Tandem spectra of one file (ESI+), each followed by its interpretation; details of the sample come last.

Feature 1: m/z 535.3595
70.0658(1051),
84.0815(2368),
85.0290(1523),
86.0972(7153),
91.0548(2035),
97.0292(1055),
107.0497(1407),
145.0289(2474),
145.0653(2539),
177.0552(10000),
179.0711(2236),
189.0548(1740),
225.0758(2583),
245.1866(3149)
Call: By mass alone: 107.0497 C7H7O+, 97.0292 C5H5O2+, 91.0548 C7H7+, 86.0972 C5H12N+, 85.0290 C4H5O2+, 84.0815 C5H10N+, 70.0658 C4H8N+. Commonly read as 91.0548 (benzyl or tropylium), 86.0972 (leucine or isoleucine immonium), 84.0815 (lysine or pipecolate immonium), though other structures fit. No confident formula. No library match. RT 456 s.

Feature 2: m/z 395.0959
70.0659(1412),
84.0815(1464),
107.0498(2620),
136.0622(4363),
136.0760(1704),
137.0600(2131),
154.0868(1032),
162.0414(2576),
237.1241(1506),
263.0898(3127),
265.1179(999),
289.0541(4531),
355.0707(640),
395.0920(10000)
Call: By mass alone: 162.0414 C6H4N5O+, 154.0868 C8H12NO2+, 136.0760 C8H10NO+, 136.0622 C5H6N5+, 107.0498 C7H7O+, 84.0815 C5H10N+, 70.0659 C4H8N+. Commonly read as 136.0760 (tyrosine immonium), 136.0622 (protonated adenine), 84.0815 (lysine or pipecolate immonium), though other structures fit. No confident formula. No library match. RT 462 s.

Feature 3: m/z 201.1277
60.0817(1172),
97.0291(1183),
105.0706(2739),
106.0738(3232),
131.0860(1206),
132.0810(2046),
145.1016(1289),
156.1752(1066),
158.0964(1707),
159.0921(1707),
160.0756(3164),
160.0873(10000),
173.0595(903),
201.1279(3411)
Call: Composition C14H17O+; not identified further. This ion alone may not settle the call. RT 456 s.

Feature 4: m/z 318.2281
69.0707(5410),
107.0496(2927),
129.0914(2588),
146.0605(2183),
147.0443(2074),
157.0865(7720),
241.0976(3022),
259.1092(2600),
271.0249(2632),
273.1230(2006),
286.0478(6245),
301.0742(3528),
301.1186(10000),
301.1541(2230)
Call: Tentative composition C16H32NO5+. This spectrum alone may not be enough to confirm it. Some main peaks are unassigned, so the spectrum may be mixed. RT 460 s.

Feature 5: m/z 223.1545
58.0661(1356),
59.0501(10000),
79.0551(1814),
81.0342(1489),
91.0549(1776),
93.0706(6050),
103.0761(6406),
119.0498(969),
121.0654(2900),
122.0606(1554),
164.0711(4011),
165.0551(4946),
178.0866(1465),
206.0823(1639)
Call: [M+H]+ of C10H22O5; a weak lead is Tetraglyme, COCCOCCOCCOCCOC or something close to it. Likely class: Organooxygen compounds. RT 458 s.
Ranked candidates for C10H22O5 [M+H]+: Tetraglyme, COCCOCCOCCOCCOC 0.24; none of these 0.76
Annotated peaks: m/z 59.0501 C3H7O+ (loss of C7H16O4); m/z 79.0551 C6H7+ (loss of C4H16O5); m/z 81.0342 C5H5O+ (loss of C5H18O4); m/z 91.0549 C7H7+ (loss of C3H16O5); m/z 93.0706 C7H9+ (loss of C3H14O5); m/z 103.0761 C5H11O2+ (loss of C5H12O3); m/z 121.0654 C8H9O+ (loss of C2H14O4)

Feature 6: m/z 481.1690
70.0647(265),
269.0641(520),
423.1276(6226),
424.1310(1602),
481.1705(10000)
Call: Tentative composition C21H30NaO11+. RT 458 s.
Annotated peaks: m/z 269.0641 C10H14NaO7+; m/z 423.1276 C18H24NaO10+ (loss of C3H6O); m/z 481.1705 C21H30NaO11+ (precursor)

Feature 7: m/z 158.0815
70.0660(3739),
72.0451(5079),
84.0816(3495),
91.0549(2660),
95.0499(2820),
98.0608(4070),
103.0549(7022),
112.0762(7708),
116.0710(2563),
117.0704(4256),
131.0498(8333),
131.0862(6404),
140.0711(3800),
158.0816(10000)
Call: C7H12NO3+; most likely C7H11NO3 as [M+H]+. No structure assigned. RT 460 s.
Annotated peaks: m/z 70.0660 C4H8N+ (loss of C3H4O3); m/z 72.0451 C3H6NO+ (loss of C4H6O2); m/z 84.0816 C5H10N+ (loss of C2H2O3); m/z 95.0499 C6H7O+ (loss of CH5NO2); m/z 98.0608 C5H8NO+ (loss of C2H4O2); m/z 112.0762 C6H10NO+ (loss of CH2O2); m/z 116.0710 C5H10NO2+ (loss of C2H2O); m/z 140.0711 C7H10NO2+ (loss of H2O); m/z 158.0816 C7H12NO3+ (precursor)

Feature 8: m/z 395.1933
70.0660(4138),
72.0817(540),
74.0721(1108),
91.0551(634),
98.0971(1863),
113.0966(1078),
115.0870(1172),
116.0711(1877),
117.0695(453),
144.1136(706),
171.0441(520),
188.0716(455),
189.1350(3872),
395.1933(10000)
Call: C18H27N4O6+; most likely C18H26N4O6 as [M+H]+. No structure assigned. RT 454 s.
Annotated peaks: m/z 70.0660 C4H8N+; m/z 72.0817 C4H10N+; m/z 91.0551 C7H7+; m/z 98.0971 C6H12N+; m/z 113.0966 C7H13O+; m/z 115.0870 C5H11N2O+; m/z 116.0711 C5H10NO2+; m/z 117.0695 C9H9+; m/z 144.1136 C6H14N3O+; m/z 171.0441 C11H7O2+; m/z 188.0716 C11H10NO2+; m/z 189.1350 C7H17N4O2+; m/z 395.1933 C18H27N4O6+ (precursor)

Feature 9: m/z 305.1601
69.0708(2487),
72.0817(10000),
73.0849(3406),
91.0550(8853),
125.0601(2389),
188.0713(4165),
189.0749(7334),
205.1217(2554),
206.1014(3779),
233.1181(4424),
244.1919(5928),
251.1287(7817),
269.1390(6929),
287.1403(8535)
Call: Losses from the precursor: 2 H2O to 269.1390, 3 H2O to 251.1287. By mass alone: 125.0601 C7H9O2+, 91.0550 C7H7+, 72.0817 C4H10N+. Commonly read as 91.0550 (benzyl or tropylium), though other structures fit. No confident formula. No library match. RT 461 s.

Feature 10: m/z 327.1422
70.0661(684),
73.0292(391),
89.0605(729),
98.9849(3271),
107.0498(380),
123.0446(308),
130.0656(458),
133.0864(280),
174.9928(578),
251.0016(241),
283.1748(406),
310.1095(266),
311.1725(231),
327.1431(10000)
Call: By mass alone: 133.0864 C6H13O3+, 130.0656 C9H8N+, 123.0446 C7H7O2+, 107.0498 C7H7O+, 89.0605 C4H9O2+, 73.0292 C3H5O2+. Commonly read as 89.0605 (polyethylene glycol unit), though other structures fit. No confident formula. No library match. RT 461 s.

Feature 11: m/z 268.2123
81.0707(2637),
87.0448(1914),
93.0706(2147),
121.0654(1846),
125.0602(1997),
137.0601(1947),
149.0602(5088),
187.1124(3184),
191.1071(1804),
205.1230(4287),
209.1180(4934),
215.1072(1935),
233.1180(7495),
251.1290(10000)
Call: No confident formula. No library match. RT 459 s.

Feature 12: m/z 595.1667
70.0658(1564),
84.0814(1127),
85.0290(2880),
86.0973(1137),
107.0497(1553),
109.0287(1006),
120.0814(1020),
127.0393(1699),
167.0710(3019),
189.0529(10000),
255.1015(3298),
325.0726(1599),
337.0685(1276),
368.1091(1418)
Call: By mass alone: 127.0393 C6H7O3+, 120.0814 C8H10N+, 109.0287 C6H5O2+, 107.0497 C7H7O+, 86.0973 C5H12N+, 85.0290 C4H5O2+, 84.0814 C5H10N+, 70.0658 C4H8N+. Commonly read as 70.0658 (proline immonium), though other structures fit. No confident formula. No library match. RT 456 s.

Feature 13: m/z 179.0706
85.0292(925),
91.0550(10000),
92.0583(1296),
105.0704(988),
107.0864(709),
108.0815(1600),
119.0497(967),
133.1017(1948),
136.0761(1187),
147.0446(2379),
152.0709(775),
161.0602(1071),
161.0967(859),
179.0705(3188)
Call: C10H11O3+; most likely C10H10O3 as [M+H]+. No structure assigned. RT 457 s.
Annotated peaks: m/z 85.0292 C4H5O2+ (loss of C6H6O); m/z 91.0550 C7H7+ (loss of C3H4O3); m/z 105.0704 C8H9+ (loss of C2H2O3); m/z 107.0864 C8H11+ (loss of C2O3); m/z 119.0497 C8H7O+ (loss of C2H4O2); m/z 147.0446 C9H7O2+ (loss of CH4O); m/z 161.0602 C10H9O2+ (loss of H2O); m/z 179.0705 C10H11O3+ (precursor)

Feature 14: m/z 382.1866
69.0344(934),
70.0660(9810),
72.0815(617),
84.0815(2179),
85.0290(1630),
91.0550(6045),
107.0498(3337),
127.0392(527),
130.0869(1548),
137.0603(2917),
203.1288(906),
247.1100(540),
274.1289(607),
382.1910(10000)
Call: Formula candidates: C19H28NO7+ 0.79. If C19H28NO7+: peaks explained: 203.1288 C10H19O4+, 137.0603 C8H9O2+, 127.0392 C6H7O3+, 107.0498 C7H7O+, 91.0550 C7H7+, 85.0290 C4H5O2+, 69.0344 C4H5O+. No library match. RT 457 s.

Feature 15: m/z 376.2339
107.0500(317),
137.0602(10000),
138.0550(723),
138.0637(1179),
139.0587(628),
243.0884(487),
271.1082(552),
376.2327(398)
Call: Tentative composition C18H34NO7+. RT 459 s.
Annotated peaks: m/z 137.0602 C8H9O2+; m/z 138.0550 C7H8NO2+; m/z 376.2327 C18H34NO7+ (precursor)

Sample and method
Species: Cyrtopodium glutiniferum
Instrument: Q Exactive Plus
Study design: Extracts of the orchid Cyrtopodium glutiniferum from the Brazilian Atlantic Forest were profiled by LC-MS for bioprospecting of potentially therapeutic compounds. Runs come from two sample groups, each with three samples injected in triplicate.
Preparation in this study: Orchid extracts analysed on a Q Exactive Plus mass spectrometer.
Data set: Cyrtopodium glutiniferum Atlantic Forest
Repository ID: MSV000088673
